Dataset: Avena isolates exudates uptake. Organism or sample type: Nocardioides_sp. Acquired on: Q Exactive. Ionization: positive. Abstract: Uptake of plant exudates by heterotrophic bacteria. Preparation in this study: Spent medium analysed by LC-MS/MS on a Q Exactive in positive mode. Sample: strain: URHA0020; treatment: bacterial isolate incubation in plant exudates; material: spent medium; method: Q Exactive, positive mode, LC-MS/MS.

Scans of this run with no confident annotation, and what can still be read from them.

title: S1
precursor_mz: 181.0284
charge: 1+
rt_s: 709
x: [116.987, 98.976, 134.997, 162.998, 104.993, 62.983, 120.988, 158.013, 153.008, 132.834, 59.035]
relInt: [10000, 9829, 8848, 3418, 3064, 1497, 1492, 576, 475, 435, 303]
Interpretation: Likely calcium adduct ion: CaC6H9N2O2+. A better scan would help confirm this. Estimated probability 0.88.

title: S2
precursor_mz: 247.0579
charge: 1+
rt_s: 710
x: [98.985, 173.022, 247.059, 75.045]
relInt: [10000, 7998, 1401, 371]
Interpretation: Formula: undetermined. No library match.

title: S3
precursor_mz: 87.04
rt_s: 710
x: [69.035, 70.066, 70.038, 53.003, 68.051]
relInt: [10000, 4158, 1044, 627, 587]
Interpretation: Formula: undetermined. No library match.

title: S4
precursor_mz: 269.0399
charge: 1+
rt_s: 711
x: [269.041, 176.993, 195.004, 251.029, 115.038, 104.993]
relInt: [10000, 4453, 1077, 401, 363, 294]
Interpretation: Formula: undetermined. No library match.

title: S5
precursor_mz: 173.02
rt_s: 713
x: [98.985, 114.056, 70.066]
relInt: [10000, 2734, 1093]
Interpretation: Formula: undetermined. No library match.

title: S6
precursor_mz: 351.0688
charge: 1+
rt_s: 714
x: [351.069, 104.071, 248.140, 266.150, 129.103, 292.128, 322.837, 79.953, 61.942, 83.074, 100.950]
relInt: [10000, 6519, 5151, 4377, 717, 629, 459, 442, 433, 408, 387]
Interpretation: By mass alone: 129.103 C6H13N2O+, 104.071 C4H10NO2+. Formula: undetermined. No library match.

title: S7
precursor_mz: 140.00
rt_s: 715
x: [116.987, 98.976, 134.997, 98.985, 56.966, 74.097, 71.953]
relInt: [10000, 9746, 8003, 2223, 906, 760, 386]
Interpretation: Likely inorganic or metal-containing ion. Estimated probability 0.80.

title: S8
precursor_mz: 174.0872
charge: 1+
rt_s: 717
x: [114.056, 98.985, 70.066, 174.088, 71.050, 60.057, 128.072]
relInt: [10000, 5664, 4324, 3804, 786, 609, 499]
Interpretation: By mass alone: 114.056 C5H8NO2+, 71.050 C4H7O+, 70.066 C4H8N+. Formula: undetermined. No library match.

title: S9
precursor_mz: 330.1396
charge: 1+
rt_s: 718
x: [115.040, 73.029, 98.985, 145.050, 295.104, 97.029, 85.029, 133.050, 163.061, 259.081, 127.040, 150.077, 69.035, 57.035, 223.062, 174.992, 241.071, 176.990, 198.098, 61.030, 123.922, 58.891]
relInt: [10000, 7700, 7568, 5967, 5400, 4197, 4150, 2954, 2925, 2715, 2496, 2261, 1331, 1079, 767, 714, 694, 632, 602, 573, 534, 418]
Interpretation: By mass alone: 150.077 C5H12NO4+, 133.050 C5H9O4+, 127.040 C6H7O3+, 115.040 C5H7O3+, 97.029 C5H5O2+, 85.029 C4H5O2+, 69.035 C4H5O+. Formula: undetermined. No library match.

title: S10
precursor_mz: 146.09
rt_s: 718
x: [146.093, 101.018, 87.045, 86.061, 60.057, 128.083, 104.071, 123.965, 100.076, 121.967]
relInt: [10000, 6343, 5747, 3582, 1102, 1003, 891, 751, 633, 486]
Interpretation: Formula: undetermined. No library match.

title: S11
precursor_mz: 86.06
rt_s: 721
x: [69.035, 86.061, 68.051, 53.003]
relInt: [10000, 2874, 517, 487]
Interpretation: By mass alone: 69.035 C4H5O+. Formula: undetermined. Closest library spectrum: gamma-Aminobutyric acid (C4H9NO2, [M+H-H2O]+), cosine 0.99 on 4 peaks; too weak to name it.

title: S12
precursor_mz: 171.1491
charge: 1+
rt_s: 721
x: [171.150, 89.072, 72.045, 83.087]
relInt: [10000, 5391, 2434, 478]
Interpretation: By mass alone: 89.072 C3H9N2O+, 83.087 C6H11+, 72.045 C3H6NO+. Formula: undetermined. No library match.

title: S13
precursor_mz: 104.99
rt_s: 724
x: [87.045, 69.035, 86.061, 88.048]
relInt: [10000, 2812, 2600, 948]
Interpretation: Formula: undetermined. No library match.

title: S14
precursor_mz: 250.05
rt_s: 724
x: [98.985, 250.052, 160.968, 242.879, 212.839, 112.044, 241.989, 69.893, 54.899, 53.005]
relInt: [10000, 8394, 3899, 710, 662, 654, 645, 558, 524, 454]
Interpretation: Likely inorganic or metal-containing ion. Estimated probability 0.80.

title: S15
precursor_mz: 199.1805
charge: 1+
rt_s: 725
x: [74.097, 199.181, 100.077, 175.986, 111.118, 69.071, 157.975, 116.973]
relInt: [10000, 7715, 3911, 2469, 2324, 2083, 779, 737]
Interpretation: By mass alone: 111.118 C8H15+, 100.077 C5H10NO+, 74.097 C4H12N+. Formula: undetermined. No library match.

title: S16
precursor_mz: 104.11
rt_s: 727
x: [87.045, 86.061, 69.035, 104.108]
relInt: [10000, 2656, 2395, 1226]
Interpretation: Formula: undetermined. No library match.

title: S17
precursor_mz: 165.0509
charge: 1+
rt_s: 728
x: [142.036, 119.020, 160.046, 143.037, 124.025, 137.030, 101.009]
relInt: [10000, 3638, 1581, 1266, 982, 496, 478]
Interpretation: Likely magnesium adduct ion: MgC6H9N2O2+. Estimated probability 0.94.

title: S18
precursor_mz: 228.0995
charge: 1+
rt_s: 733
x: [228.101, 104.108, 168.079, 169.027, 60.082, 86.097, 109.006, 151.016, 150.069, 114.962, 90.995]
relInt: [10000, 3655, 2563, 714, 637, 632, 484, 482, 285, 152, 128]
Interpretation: By mass alone: 104.108 C5H14NO+, 86.097 C5H12N+. Formula: undetermined. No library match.

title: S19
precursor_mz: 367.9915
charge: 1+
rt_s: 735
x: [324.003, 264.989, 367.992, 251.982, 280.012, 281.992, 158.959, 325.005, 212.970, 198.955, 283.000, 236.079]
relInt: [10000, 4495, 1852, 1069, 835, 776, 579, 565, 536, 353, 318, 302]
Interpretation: Likely iron adduct ion: FeC9H14NO11+. Estimated probability 0.80.

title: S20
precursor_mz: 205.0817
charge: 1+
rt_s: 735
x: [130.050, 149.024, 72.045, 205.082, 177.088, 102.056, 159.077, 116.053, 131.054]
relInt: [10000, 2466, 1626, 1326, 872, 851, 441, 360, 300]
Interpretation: By mass alone: 130.050 C5H8NO3+, 102.056 C4H8NO2+, 72.045 C3H6NO+. Formula: undetermined. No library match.

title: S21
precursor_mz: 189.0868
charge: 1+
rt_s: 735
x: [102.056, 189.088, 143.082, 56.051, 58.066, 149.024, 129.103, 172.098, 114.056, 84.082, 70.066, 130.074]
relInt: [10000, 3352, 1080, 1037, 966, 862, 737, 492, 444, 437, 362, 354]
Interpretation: By mass alone: 143.082 C6H11N2O2+, 129.103 C6H13N2O+, 102.056 C4H8NO2+. Formula: undetermined. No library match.

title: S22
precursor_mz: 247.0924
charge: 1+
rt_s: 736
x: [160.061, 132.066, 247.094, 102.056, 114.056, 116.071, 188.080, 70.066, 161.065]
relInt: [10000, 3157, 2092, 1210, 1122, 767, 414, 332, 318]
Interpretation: By mass alone: 132.066 C5H10NO3+, 116.071 C5H10NO2+, 114.056 C5H8NO2+, 102.056 C4H8NO2+. Formula: undetermined. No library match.
